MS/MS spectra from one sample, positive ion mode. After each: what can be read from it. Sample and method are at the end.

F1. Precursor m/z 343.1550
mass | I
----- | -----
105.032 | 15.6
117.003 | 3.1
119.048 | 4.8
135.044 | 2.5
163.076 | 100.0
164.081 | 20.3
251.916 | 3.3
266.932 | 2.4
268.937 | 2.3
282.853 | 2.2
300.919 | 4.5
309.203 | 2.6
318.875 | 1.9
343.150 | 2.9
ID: Ion formula probably C20H23O5+. This scan alone may not settle the call. Retention time: 0.8 min.

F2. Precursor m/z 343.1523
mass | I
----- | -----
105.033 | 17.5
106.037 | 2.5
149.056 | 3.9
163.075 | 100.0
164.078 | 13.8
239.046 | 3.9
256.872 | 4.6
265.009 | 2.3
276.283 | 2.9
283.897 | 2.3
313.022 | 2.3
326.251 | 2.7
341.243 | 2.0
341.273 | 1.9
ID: Likely Di(propylene glycol) dibenzoate, CC(COCC(C)OC(=O)c1ccccc1)OC(=O)c1ccccc1 or a close isomer (C20H22O5, [M+H]+). This scan alone may not settle the call. Retention time: 0.9 min.
Assigned peaks: m/z 105.033 C7H5O+; m/z 163.075 C10H11O2+
Chance of each structure for C20H22O5 [M+H]+: Di(propylene glycol) dibenzoate, CC(COCC(C)OC(=O)c1ccccc1)OC(=O)c1ccccc1 (0.40); 2-(2-benzoyloxypropoxy)propyl benzoate, CC(COC(=O)c1ccccc1)OCC(C)OC(=O)c1ccccc1 (0.09); 3-(3-benzoyloxypropoxy)propyl benzoate, O=C(OCCCOCCCOC(=O)c1ccccc1)c1ccccc1 (0.08); 2-(1-benzoyloxypropan-2-yloxy)propyl benzoate, CC(COC(=O)c1ccccc1)OC(C)COC(=O)c1ccccc1 (0.07); not listed (0.36)

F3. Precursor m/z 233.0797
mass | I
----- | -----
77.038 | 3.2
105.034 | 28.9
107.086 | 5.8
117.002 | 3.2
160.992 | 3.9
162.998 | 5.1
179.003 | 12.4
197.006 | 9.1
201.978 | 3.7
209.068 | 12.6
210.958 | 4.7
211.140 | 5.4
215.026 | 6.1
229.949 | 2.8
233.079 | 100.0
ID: Ion formula probably C13H13O4+. This scan alone may not settle the call. Retention time: 1.0 min.

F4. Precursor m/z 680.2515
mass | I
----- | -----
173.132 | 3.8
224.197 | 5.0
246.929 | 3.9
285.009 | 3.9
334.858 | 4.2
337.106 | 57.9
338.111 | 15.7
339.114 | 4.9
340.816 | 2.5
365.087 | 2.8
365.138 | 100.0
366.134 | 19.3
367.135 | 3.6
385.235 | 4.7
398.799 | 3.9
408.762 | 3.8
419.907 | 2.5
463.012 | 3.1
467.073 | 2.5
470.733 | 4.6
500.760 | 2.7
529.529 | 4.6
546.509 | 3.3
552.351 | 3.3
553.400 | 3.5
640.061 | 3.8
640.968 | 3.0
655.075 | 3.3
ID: Ion formula probably C35H35N8O5S+. What was isolated is the M+1 isotope of that ion. Retention time: 1.1 min.

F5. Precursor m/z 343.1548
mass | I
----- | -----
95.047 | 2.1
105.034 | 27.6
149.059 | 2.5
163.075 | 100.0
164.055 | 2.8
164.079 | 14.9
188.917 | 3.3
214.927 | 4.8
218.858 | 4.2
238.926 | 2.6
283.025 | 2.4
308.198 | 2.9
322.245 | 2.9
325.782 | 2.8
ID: Likely Di(propylene glycol) dibenzoate, CC(COCC(C)OC(=O)c1ccccc1)OC(=O)c1ccccc1 (C20H22O5, [M+H]+). This scan alone may not settle the call. Retention time: 1.4 min.
Assigned peaks: m/z 163.075 C10H11O2+ (*CC(C)OC(=O)c1ccccc1)
Chance of each structure for C20H22O5 [M+H]+: Di(propylene glycol) dibenzoate, CC(COCC(C)OC(=O)c1ccccc1)OC(=O)c1ccccc1 (0.73); 2-(2-benzoyloxypropoxy)propyl benzoate, CC(COC(=O)c1ccccc1)OCC(C)OC(=O)c1ccccc1 (0.05); not listed (0.22)

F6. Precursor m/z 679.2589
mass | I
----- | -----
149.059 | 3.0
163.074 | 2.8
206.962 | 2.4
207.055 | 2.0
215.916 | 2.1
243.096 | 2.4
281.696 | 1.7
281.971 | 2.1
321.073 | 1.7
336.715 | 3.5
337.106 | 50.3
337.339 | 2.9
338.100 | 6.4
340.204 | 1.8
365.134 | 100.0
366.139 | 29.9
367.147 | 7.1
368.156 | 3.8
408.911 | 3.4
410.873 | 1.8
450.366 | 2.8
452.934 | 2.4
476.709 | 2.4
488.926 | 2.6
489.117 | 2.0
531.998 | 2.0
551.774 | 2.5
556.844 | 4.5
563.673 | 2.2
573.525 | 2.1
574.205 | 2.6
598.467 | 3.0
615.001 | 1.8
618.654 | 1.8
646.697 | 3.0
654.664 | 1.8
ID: Candidate ion formulas, none certain: C27H44N4O14P+ 0.09. Retention time: 1.5 min.

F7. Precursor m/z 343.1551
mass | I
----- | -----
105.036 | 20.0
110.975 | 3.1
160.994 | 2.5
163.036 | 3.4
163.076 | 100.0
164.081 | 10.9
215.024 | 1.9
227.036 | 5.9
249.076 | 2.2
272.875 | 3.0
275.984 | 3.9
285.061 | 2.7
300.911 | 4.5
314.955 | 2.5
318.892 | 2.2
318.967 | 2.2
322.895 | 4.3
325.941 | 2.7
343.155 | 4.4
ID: [M+H]+ of C20H22O5; best candidate, uncertain: Di(propylene glycol) dibenzoate, CC(COCC(C)OC(=O)c1ccccc1)OC(=O)c1ccccc1. Class: Benzene and substituted derivatives. This scan alone may not settle the call. Retention time: 1.6 min.
Assigned peaks: m/z 163.076 C10H11O2+; m/z 343.155 C20H23O5+ precursor
Chance of each structure for C20H22O5 [M+H]+: Di(propylene glycol) dibenzoate, CC(COCC(C)OC(=O)c1ccccc1)OC(=O)c1ccccc1 (0.56); 2-(2-benzoyloxypropoxy)propyl benzoate, CC(COC(=O)c1ccccc1)OCC(C)OC(=O)c1ccccc1 (0.10); 3-(3-benzoyloxypropoxy)propyl benzoate, O=C(OCCCOCCCOC(=O)c1ccccc1)c1ccccc1 (0.09); 2-(1-benzoyloxypropan-2-yloxy)propyl benzoate, CC(COC(=O)c1ccccc1)OC(C)COC(=O)c1ccccc1 (0.08); not listed (0.17)

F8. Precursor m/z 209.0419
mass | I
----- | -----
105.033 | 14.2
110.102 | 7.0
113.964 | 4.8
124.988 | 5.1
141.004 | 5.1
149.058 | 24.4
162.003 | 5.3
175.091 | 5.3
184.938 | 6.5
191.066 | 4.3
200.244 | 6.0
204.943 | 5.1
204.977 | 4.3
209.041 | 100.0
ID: The ion is C8H10NaO5+. This ion alone may not settle the call. Retention time: 1.7 min.

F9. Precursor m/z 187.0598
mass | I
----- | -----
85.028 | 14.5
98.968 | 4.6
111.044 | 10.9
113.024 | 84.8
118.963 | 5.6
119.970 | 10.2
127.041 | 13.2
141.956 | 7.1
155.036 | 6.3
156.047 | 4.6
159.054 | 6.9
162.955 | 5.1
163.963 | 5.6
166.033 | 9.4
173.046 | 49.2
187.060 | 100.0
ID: C8H11O5+; most likely C8H10O5 as [M+H]+. No structure assigned. This scan alone may not settle the call. Retention time: 1.7 min.
Assigned peaks: m/z 85.028 C4H5O2+; m/z 111.044 C6H7O2+ loss of C2H4O3; m/z 113.024 C5H5O3+ loss of C3H6O2; m/z 187.060 C8H11O5+ precursor

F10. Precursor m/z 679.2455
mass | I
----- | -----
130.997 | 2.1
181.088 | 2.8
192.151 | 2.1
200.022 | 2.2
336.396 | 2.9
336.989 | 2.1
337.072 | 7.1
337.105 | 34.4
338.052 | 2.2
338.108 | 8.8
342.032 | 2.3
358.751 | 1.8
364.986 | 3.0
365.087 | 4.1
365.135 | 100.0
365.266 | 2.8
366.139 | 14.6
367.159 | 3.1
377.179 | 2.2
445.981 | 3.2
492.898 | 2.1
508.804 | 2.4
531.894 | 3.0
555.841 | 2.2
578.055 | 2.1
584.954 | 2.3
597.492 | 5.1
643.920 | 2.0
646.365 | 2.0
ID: Ion formula probably C35H35N8O5S+. This scan alone may not settle the call. Retention time: 1.9 min.
Chance of each structure for C35H34N8O5S [M+H]+: [C-]#[N+]C(=Cc1cc2c(s1)-c1ccc(N(C)CCOC(=O)NCc3ccc(COc4nc(N)nc5nc[nH]c45)cc3)cc1C2(C)C)C(=O)OC (0.19); COC(=O)C(C#N)=Cc1cc2c(s1)-c1ccc(N(C)CCOC(=O)NCc3ccc(COc4nc(N)nc5nc[nH]c45)cc3)cc1C2(C)C (0.10); not listed (0.71)

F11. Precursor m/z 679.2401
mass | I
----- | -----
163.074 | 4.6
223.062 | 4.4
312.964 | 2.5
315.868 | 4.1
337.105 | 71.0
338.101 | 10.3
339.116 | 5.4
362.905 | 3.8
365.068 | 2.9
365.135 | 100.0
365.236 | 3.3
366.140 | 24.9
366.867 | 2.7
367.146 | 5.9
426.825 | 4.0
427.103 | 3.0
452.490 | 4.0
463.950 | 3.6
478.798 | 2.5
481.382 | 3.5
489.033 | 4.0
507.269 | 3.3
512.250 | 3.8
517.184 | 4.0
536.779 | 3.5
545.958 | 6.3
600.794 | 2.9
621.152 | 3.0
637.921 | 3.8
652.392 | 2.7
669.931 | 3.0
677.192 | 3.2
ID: Ion formula probably C35H35N8O5S+. This scan alone may not settle the call. Retention time: 1.9 min.
Chance of each structure for C35H34N8O5S [M+H]+: [C-]#[N+]C(=Cc1cc2c(s1)-c1ccc(N(C)CCOC(=O)NCc3ccc(COc4nc(N)nc5nc[nH]c45)cc3)cc1C2(C)C)C(=O)OC (0.19); COC(=O)C(C#N)=Cc1cc2c(s1)-c1ccc(N(C)CCOC(=O)NCc3ccc(COc4nc(N)nc5nc[nH]c45)cc3)cc1C2(C)C (0.10); not listed (0.71)

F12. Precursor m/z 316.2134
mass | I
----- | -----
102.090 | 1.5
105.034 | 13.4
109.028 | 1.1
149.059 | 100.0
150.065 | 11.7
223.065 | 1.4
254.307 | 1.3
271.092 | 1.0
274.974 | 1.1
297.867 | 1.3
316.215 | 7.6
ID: Ion formula probably C16H30NO5+. This scan alone may not settle the call. Retention time: 1.9 min.
Assigned peaks: m/z 105.034 C7H5O+; m/z 149.059 C9H9O2+; m/z 316.215 C16H30NO5+ precursor

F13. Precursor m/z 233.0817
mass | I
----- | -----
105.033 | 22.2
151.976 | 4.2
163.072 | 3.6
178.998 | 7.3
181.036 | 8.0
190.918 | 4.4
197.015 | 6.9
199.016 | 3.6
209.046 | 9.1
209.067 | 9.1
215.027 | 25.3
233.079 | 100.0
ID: Ion formula probably C13H13O4+. This scan alone may not settle the call. Retention time: 2.0 min.

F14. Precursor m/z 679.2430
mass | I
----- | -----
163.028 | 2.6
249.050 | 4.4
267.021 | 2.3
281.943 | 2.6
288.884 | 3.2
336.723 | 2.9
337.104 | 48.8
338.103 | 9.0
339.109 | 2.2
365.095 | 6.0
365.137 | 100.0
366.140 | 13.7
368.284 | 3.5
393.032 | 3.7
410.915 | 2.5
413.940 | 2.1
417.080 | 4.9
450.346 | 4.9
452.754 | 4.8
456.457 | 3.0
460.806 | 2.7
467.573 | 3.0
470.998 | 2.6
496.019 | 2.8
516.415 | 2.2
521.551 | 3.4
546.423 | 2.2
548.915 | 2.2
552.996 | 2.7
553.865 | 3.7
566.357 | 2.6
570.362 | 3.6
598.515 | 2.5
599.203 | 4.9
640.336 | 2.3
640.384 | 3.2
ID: Ion formula probably C35H35N8O5S+. This scan alone may not settle the call. Retention time: 2.1 min.
Chance of each structure for C35H34N8O5S [M+H]+: [C-]#[N+]C(=Cc1cc2c(s1)-c1ccc(N(C)CCOC(=O)NCc3ccc(COc4nc(N)nc5nc[nH]c45)cc3)cc1C2(C)C)C(=O)OC (0.17); COC(=O)C(C#N)=Cc1cc2c(s1)-c1ccc(N(C)CCOC(=O)NCc3ccc(COc4nc(N)nc5nc[nH]c45)cc3)cc1C2(C)C (0.08); not listed (0.75)

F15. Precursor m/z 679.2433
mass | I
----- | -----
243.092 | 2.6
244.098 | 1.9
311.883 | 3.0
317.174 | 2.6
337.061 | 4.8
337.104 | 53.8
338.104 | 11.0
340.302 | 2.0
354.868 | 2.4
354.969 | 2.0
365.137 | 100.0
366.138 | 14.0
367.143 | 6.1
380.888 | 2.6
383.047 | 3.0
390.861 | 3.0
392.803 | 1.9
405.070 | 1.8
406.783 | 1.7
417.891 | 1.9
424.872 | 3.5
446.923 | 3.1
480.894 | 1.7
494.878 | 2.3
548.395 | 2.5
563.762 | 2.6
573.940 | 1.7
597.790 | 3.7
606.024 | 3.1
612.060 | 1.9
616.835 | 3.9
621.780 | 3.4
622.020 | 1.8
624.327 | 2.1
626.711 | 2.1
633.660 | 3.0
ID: Ion formula probably C35H35N8O5S+. This scan alone may not settle the call. Retention time: 2.1 min.
Chance of each structure for C35H34N8O5S [M+H]+: [C-]#[N+]C(=Cc1cc2c(s1)-c1ccc(N(C)CCOC(=O)NCc3ccc(COc4nc(N)nc5nc[nH]c45)cc3)cc1C2(C)C)C(=O)OC (0.19); COC(=O)C(C#N)=Cc1cc2c(s1)-c1ccc(N(C)CCOC(=O)NCc3ccc(COc4nc(N)nc5nc[nH]c45)cc3)cc1C2(C)C (0.10); not listed (0.71)

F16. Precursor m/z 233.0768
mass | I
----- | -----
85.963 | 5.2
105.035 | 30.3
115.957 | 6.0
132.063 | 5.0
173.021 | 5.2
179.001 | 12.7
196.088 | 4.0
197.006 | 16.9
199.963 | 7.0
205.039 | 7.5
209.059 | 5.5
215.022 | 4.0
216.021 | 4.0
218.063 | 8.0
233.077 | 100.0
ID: Ion formula probably C11H14NaO4+. This ion alone may not settle the call. Retention time: 2.1 min.

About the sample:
Acquired on: maXis
Study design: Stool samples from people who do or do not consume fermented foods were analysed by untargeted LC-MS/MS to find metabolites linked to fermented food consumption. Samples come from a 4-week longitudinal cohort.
Sample metadata: run type: blank
Title: Danone fermentation study
Accession: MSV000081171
